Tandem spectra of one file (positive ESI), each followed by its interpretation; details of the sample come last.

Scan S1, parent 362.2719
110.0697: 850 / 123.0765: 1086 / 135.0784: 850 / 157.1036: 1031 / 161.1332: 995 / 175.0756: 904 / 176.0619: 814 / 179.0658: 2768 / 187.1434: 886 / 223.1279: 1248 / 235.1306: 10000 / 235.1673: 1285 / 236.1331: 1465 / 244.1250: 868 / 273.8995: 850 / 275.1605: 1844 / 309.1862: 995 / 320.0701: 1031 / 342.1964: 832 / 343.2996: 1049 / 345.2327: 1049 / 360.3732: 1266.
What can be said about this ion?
Ion formula probably C22H36NO3+. Retention 497 s.

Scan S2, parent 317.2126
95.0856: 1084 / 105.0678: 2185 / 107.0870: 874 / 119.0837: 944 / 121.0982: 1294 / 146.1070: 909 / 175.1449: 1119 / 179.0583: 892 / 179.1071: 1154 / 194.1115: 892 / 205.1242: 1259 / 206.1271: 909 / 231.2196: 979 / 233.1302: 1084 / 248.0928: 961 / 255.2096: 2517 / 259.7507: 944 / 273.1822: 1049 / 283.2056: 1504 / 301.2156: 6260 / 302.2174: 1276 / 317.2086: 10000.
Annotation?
Ion formula probably C20H29O3+. Retention 444 s.

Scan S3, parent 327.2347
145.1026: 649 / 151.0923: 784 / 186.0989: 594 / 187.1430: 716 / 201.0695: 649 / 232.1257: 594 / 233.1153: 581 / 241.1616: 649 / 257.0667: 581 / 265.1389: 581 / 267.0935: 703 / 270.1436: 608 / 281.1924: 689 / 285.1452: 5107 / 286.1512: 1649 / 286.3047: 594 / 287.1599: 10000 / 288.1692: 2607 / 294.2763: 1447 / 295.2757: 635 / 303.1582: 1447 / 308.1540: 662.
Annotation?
Ion formula probably C22H31O2+. This scan alone may not settle the call. Some main peaks are unassigned, so the spectrum may be mixed. Retention 356 s.

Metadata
Organism or sample type: Cyanobacteria
Instrument: maXis
Preparation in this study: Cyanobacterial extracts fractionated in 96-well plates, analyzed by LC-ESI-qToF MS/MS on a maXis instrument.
Method: LC-ESI-qToF MS/MS, maXis
Data set: Cyanobacteria
